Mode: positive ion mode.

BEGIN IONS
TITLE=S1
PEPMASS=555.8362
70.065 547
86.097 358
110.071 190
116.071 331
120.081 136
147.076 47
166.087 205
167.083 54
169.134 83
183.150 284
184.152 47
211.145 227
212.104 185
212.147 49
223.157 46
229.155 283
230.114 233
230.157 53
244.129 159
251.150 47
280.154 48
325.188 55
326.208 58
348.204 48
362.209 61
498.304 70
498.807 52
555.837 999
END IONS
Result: By mass alone: 169.134 C9H17N2O+, 116.071 C5H10NO2+, 86.097 C5H12N+, 70.065 C4H8N+. Often a marker: 86.097 (leucine or isoleucine immonium), 70.065 (proline immonium); isomers are possible. Retention 358 s.

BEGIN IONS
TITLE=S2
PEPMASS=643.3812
70.065 509 C4H8N+
71.068 30
86.096 136 C5H12N+
110.071 49 C5H8N3+
116.071 70 C5H10NO2+
120.081 144
127.087 426 C6H11N2O+
155.082 583 C7H11N2O2+
156.085 47
167.082 31
183.149 934
184.153 98
211.144 356
212.147 49
217.133 169 C13H17N2O+
226.156 45
229.155 158 C11H21N2O3+
231.125 47 C12H15N4O+
245.128 87 C14H17N2O2+
245.187 108 C12H25N2O3+
274.156 42
284.140 170 C16H18N3O2+
302.150 46 C16H20N3O3+
342.239 387 C17H32N3O4+
343.244 63
489.307 32
512.285 34
643.381 999 C33H51N6O7+ (precursor)
END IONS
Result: Tentatively CCC(C)C(NC(=O)C1CCCN1C(=O)C(Cc1ccccc1)NC(=O)C1CCCN1C(=O)CN)C(=O)NC(CC(C)C)C(=O)O or a related isomer (C33H50N6O7, [M+H]+). Likely class: Polypeptides. (p = 0.52). Retention 358 s.
Chance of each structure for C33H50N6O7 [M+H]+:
- CCC(C)C(NC(=O)C(NC(=O)C1CCCN1C(=O)C(Cc1ccccc1)NC(=O)C1CCCN1C(=O)CN)C(C)CC)C(=O)O: 20%
- CCC(C)C(NC(=O)C1CCCN1C(=O)C(Cc1ccccc1)NC(=O)C1CCCN1C(=O)CN)C(=O)NC(CC(C)C)C(=O)O: 8%
- other: 72%

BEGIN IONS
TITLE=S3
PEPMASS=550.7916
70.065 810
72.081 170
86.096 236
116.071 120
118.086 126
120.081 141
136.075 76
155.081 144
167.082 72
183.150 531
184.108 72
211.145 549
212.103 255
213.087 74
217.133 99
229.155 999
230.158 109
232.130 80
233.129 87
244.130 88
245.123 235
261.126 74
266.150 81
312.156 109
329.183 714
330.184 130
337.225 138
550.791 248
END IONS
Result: By mass alone: 118.086 C5H12NO2+, 116.071 C5H10NO2+, 86.096 C5H12N+, 72.081 C4H10N+, 70.065 C4H8N+. Often a marker: 86.096 (leucine or isoleucine immonium), 70.065 (proline immonium); isomers are possible. Retention 359 s.

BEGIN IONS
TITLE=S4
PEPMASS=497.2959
70.065 999 C4H8N+
86.096 576 C5H12N+
98.060 106 C5H8NO+
110.071 364 C5H8N3+
116.071 905 C5H10NO2+
130.050 65 C5H8NO3+
147.076 167 C5H11N2O3+
183.150 443
197.129 63 C10H17N2O2+
211.144 474
212.147 74
215.139 141 C10H19N2O3+
223.154 89
227.102 64 C10H15N2O4+
229.155 364 C11H21N2O3+
230.114 136 C9H16N3O4+
244.130 784 C10H18N3O4+
245.132 112
251.152 125
308.198 98
326.207 91 C16H28N3O4+
342.185 67
348.206 157 C22H26N3O+
417.263 89
441.282 162
442.274 191
442.776 96
445.256 173 C24H35N3O5+•
END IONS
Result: Ion formula probably C24H41N4O7+. (p = 0.56). Retention 360 s.

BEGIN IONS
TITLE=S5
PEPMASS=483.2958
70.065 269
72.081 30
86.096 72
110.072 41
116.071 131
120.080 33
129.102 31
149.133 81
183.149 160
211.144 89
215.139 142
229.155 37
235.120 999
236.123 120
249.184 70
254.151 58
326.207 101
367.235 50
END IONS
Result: By mass alone: 149.133 C11H17+, 116.071 C5H10NO2+, 86.096 C5H12N+, 70.065 C4H8N+. Often a marker: 70.065 (proline immonium); isomers are possible. Retention 360 s.

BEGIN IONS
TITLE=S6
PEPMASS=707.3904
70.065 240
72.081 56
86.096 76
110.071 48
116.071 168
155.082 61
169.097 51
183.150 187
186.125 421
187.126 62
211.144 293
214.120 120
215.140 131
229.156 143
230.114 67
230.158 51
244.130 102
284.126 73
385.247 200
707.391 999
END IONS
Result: By mass alone: 116.071 C5H10NO2+, 86.096 C5H12N+, 72.081 C4H10N+, 70.065 C4H8N+. Often a marker: 86.096 (leucine or isoleucine immonium), 70.065 (proline immonium); isomers are possible. Retention 360 s.

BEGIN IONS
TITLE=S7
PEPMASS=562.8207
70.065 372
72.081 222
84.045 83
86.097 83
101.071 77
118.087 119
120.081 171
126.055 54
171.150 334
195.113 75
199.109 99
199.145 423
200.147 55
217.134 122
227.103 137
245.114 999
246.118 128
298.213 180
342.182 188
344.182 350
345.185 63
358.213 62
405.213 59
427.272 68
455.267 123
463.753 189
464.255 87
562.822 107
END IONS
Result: By mass alone: 126.055 C6H8NO2+, 118.087 C5H12NO2+, 101.071 C4H9N2O+, 86.097 C5H12N+, 84.045 C4H6NO+, 72.081 C4H10N+, 70.065 C4H8N+. Often a marker: 70.065 (proline immonium); isomers are possible. Retention 361 s.

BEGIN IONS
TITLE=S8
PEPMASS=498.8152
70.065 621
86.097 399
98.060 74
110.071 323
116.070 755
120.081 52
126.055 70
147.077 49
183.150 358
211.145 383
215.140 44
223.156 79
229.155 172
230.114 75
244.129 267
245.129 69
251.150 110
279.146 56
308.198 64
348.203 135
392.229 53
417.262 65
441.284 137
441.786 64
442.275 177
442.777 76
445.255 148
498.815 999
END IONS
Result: By mass alone: 116.070 C5H10NO2+, 86.097 C5H12N+, 70.065 C4H8N+. Often a marker: 86.097 (leucine or isoleucine immonium), 70.065 (proline immonium); isomers are possible. Retention 361 s.

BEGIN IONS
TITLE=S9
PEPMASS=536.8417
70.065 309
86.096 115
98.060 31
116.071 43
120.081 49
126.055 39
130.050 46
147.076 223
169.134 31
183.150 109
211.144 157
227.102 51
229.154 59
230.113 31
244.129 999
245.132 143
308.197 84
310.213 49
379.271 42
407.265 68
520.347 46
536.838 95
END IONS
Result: By mass alone: 86.096 C5H12N+, 70.065 C4H8N+. Often a marker: 70.065 (proline immonium); isomers are possible. Retention 365 s.

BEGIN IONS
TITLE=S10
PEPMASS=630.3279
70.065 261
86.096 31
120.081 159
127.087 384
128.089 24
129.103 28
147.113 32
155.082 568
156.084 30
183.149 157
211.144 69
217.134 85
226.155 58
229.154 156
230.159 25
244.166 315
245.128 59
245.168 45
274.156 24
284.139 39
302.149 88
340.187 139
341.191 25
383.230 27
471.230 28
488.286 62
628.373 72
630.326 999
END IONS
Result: By mass alone: 86.096 C5H12N+, 70.065 C4H8N+. Often a marker: 70.065 (proline immonium); isomers are possible. Retention 365 s.

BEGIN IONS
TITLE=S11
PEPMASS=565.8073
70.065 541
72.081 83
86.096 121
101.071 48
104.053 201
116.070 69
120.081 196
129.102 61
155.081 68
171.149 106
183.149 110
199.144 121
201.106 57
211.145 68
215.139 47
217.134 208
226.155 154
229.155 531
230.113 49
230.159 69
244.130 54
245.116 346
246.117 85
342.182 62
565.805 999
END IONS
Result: By mass alone: 116.070 C5H10NO2+, 101.071 C4H9N2O+, 86.096 C5H12N+, 72.081 C4H10N+, 70.065 C4H8N+. Often a marker: 86.096 (leucine or isoleucine immonium), 70.065 (proline immonium); isomers are possible. Retention 365 s.

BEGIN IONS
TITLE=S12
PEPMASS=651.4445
70.065 470 C4H8N+
86.096 224 C5H12N+
110.072 52 C5H8N3+
116.070 66 C5H10NO2+
120.081 40
126.056 43 C6H8NO2+
147.076 47 C5H11N2O3+
169.134 37
183.149 987
184.152 97
197.129 104 C10H17N2O2+
211.144 925
212.103 44 C9H14N3O3+
212.147 95
217.133 38
229.155 168 C11H21N2O3+
230.114 58 C9H16N3O4+
231.170 107 C11H23N2O3+
244.129 253 C10H18N3O4+
245.131 46
306.218 69 C17H28N3O2+
310.212 56 C16H28N3O3+
324.228 50 C17H30N3O3+
328.223 255 C16H30N3O4+
329.226 47
421.282 33
649.865 73
651.442 999 C33H59N6O7+ (precursor)
END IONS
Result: C33H59N6O7+; most likely C33H58N6O7 as [M+H]+. No structure assigned. (p = 0.75). Retention 366 s.

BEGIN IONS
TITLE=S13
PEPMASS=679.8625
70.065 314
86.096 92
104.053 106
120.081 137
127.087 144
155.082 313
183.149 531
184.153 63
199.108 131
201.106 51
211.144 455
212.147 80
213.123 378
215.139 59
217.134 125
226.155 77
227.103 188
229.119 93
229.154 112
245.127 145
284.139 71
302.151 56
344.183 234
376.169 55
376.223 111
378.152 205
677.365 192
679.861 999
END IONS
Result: By mass alone: 86.096 C5H12N+, 70.065 C4H8N+. Often a marker: 86.096 (leucine or isoleucine immonium), 70.065 (proline immonium); isomers are possible. Retention 367 s.

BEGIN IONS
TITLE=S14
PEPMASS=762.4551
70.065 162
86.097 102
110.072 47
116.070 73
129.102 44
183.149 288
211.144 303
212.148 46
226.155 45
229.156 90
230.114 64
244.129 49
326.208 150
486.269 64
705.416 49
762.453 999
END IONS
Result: By mass alone: 116.070 C5H10NO2+, 86.097 C5H12N+, 70.065 C4H8N+. Often a marker: 86.097 (leucine or isoleucine immonium), 70.065 (proline immonium); isomers are possible. Retention 368 s.

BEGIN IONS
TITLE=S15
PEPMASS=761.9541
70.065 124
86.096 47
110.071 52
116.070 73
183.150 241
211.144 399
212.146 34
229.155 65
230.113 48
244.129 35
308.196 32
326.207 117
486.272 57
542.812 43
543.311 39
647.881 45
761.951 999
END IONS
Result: By mass alone: 116.070 C5H10NO2+, 86.096 C5H12N+, 70.065 C4H8N+. Often a marker: 70.065 (proline immonium); isomers are possible. Retention 369 s.

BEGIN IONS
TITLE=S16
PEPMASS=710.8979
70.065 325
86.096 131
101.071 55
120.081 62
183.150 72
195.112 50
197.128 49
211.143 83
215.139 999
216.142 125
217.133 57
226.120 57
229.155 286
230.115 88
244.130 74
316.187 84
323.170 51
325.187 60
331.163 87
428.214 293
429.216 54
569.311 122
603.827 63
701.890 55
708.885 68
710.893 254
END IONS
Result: By mass alone: 101.071 C4H9N2O+, 86.096 C5H12N+, 70.065 C4H8N+. Often a marker: 70.065 (proline immonium); isomers are possible. Retention 370 s.

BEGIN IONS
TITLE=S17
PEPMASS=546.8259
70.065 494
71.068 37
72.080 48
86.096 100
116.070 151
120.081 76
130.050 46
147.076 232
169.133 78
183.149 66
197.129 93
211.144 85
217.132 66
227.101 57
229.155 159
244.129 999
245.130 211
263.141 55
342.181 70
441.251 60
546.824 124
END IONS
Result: By mass alone: 116.070 C5H10NO2+, 86.096 C5H12N+, 70.065 C4H8N+. Often a marker: 70.065 (proline immonium); isomers are possible. Retention 370 s.

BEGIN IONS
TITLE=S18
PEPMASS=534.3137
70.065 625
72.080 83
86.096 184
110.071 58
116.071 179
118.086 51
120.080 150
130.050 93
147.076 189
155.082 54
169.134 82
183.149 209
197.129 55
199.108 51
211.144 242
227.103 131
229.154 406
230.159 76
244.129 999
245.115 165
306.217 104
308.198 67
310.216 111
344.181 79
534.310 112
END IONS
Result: By mass alone: 169.134 C9H17N2O+, 130.050 C5H8NO3+, 118.086 C5H12NO2+, 116.071 C5H10NO2+, 86.096 C5H12N+, 72.080 C4H10N+, 70.065 C4H8N+. Often a marker: 86.096 (leucine or isoleucine immonium), 70.065 (proline immonium); isomers are possible. Retention 371 s.

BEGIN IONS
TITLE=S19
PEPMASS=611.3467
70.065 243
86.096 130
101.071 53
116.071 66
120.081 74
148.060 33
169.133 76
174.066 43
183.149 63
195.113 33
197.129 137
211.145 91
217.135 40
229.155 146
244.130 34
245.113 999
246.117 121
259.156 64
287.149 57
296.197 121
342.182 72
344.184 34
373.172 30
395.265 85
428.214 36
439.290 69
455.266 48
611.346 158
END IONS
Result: By mass alone: 116.071 C5H10NO2+, 101.071 C4H9N2O+, 86.096 C5H12N+, 70.065 C4H8N+. Often a marker: 70.065 (proline immonium); isomers are possible. Retention 371 s.

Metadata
Species: Burkholderia
Mass spectrometer: impact
Extract: solid-phase extraction
Strain: Burkholderia multivorans ATCC 17616
Medium: LB
Time: 48 h
Project: Burkholderia trimethoprim LB
